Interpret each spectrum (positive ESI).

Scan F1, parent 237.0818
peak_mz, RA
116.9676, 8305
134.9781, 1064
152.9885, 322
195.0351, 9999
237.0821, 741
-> Reads as calcium adduct ion (CaC8H21O3S+). Elutes at 22.3 min.

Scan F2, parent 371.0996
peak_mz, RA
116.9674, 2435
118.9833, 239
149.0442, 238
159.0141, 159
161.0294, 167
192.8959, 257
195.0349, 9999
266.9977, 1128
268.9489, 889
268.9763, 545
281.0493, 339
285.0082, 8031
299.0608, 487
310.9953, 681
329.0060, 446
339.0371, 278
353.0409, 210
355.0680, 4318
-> Likely siloxane background ion. Elutes at 22.4 min.

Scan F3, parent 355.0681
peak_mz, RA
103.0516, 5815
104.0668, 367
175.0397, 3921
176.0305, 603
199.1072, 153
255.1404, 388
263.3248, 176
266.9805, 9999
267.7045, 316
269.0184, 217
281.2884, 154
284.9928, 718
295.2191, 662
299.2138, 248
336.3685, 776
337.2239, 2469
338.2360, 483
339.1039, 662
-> Likely siloxane background ion. This scan alone may not settle the call. Elutes at 22.5 min.

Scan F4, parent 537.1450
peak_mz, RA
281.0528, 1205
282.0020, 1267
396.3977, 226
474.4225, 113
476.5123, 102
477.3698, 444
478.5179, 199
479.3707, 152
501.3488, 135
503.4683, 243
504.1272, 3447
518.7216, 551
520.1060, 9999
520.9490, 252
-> Likely siloxane background ion. This scan alone may not settle the call. Elutes at 22.5 min.

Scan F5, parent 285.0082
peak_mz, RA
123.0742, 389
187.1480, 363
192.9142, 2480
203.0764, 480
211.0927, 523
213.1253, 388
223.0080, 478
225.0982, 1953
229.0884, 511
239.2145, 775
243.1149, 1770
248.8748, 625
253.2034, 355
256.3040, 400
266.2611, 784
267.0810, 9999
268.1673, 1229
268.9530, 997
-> Likely inorganic or metal-containing ion. This scan alone may not settle the call. Elutes at 22.7 min.

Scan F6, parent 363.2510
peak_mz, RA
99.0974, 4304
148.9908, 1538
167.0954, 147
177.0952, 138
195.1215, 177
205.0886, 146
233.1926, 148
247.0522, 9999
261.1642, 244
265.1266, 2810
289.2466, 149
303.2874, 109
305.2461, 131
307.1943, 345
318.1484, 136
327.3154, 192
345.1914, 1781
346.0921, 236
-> Composition C22H35O4+; not identified further. This scan alone may not settle the call. Much of the strong signal is not assigned to this ion. Elutes at 22.8 min.

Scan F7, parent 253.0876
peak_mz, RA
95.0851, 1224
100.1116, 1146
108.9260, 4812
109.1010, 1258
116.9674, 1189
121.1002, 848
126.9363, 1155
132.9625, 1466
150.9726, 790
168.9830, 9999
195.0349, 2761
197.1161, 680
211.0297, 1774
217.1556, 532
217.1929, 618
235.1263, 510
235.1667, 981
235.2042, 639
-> Small ions: 121.1002 C9H13+, 109.1010 C8H13+, 95.0851 C7H11+. Elutes at 22.8 min.

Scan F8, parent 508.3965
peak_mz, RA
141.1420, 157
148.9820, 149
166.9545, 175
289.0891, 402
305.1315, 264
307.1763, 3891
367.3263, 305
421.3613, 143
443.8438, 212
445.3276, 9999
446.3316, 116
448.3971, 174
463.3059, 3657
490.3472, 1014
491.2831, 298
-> Best ion formula, uncertain: C30H54NO5+. Elutes at 22.8 min.

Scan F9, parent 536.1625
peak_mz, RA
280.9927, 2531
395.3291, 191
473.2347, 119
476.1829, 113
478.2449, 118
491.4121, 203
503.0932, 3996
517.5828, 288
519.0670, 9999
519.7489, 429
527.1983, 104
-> Likely siloxane background ion. This scan alone may not settle the call. Elutes at 22.9 min.

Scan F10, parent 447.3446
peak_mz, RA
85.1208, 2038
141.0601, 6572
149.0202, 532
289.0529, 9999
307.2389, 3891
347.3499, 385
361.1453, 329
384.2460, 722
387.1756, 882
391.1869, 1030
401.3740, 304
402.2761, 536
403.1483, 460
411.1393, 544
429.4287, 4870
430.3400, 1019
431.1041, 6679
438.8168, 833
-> Best ion formula, uncertain: C28H47O4+. This scan alone may not settle the call. Much of the strong signal is not assigned to this ion. Elutes at 23.0 min.

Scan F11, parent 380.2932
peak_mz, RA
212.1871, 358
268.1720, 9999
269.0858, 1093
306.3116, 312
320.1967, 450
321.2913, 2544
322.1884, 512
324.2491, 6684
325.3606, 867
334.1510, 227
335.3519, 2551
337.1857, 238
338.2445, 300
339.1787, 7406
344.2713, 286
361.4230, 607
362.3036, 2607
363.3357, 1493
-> Composition C26H38NO+; not identified further. This scan alone may not settle the call. Much of the strong signal is not assigned to this ion. Elutes at 23.1 min.

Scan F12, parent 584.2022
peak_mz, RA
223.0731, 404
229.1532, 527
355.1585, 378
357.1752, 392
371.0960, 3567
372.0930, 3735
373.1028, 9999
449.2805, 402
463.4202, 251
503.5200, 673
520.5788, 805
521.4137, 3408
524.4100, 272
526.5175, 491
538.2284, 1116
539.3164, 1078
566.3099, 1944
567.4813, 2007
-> Best ion formula, uncertain: C29H32ClFN5O5+. This scan alone may not settle the call. Elutes at 23.2 min.

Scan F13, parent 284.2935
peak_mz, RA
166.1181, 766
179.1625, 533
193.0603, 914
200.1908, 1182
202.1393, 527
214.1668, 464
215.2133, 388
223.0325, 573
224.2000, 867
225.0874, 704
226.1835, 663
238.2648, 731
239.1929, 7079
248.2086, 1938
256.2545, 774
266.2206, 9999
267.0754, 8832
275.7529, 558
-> Best ion formula, uncertain: C18H38NO+. Much of the strong signal is not assigned to this ion. Elutes at 23.3 min.

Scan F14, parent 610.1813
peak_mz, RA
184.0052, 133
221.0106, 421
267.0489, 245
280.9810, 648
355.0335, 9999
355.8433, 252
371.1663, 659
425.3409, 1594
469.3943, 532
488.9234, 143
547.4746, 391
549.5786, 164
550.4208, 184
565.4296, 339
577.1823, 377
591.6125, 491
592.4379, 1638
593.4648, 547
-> Likely siloxane background ion. This scan alone may not settle the call. Elutes at 23.3 min.

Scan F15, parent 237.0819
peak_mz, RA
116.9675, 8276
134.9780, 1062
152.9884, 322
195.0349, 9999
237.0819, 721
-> Reads as calcium adduct ion (CaC8H21O3S+). Elutes at 23.3 min.

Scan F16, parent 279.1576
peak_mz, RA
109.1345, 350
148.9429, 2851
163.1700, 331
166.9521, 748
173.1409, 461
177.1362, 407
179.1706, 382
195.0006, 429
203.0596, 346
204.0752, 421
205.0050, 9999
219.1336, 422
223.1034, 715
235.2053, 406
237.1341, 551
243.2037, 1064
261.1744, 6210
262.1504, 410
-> Composition C16H23O4+; not identified further. This scan alone may not settle the call. Much of the strong signal is not assigned to this ion. Elutes at 23.5 min.

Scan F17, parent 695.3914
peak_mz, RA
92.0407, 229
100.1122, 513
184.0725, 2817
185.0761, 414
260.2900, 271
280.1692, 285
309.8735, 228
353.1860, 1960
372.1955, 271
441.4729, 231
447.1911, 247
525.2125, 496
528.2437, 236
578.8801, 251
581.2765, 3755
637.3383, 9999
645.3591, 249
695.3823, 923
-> Formula candidates: C32H59N2O14+ 0.32. Small ions: 100.1122 C6H14N+. Elutes at 23.5 min.

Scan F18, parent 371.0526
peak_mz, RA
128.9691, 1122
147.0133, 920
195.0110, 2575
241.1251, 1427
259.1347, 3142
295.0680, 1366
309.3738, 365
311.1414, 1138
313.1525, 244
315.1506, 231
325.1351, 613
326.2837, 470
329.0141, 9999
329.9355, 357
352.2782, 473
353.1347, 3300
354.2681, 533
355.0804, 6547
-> Likely metal adduct ion. This scan alone may not settle the call. Elutes at 23.6 min.

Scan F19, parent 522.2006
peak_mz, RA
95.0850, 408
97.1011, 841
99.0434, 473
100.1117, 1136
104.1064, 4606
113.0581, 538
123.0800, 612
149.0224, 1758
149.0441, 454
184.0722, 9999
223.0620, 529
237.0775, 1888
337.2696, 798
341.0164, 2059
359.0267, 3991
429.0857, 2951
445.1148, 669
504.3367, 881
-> Small ions: 123.0800 C8H11O+, 104.1064 C5H14NO+, 100.1117 C6H14N+, 97.1011 C7H13+. Commonly read as 104.1064 (choline), though other structures fit. Elutes at 23.7 min.

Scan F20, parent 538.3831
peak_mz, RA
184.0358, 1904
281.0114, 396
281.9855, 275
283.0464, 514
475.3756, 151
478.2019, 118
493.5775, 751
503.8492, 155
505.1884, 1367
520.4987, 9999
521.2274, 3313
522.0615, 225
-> Best ion formula, uncertain: C27H57NO7P+. Much of the strong signal is not assigned to this ion. Elutes at 23.7 min.

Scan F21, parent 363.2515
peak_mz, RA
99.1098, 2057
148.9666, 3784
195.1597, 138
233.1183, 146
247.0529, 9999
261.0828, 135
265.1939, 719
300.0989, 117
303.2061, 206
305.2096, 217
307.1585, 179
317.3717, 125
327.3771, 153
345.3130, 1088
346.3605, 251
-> Composition C22H35O4+; not identified further. This scan alone may not settle the call. Much of the strong signal is not assigned to this ion. Elutes at 23.8 min.

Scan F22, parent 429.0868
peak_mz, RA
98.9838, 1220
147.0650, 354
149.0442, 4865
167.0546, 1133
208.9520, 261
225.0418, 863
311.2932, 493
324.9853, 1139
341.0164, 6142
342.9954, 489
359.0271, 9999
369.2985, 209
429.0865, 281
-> Likely siloxane background ion. Elutes at 23.9 min.

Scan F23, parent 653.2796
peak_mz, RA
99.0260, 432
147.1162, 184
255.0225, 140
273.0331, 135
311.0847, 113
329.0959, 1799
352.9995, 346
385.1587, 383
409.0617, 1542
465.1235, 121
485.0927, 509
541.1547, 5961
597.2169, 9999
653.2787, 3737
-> Formula candidates: C29H49O14S+ 0.37. Losses from the precursor: C4H8 to 597.2169. Elutes at 24.1 min.

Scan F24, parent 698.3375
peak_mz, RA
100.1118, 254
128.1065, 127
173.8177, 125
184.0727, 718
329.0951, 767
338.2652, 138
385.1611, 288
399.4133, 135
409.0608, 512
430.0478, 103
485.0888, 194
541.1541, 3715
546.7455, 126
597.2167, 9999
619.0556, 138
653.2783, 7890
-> Formula candidates: C38H49N3NaO8+ 0.16. Elutes at 24.1 min.

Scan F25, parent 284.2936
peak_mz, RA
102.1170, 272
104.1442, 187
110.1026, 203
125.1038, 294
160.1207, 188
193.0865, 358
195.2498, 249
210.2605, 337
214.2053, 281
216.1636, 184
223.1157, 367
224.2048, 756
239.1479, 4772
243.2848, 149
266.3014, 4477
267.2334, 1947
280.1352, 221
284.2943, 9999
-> Best ion formula, uncertain: C18H38NO+. Much of the strong signal is not assigned to this ion. Elutes at 24.2 min.

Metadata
Organism or sample type: Mus musculus
Acquired on: LTQ Orbitrap Velos Pro
Time: 1 days
Method: lipidomics LC-MS/MS positive mode, LTQ Orbitrap Velos Pro
Material: lung
Project: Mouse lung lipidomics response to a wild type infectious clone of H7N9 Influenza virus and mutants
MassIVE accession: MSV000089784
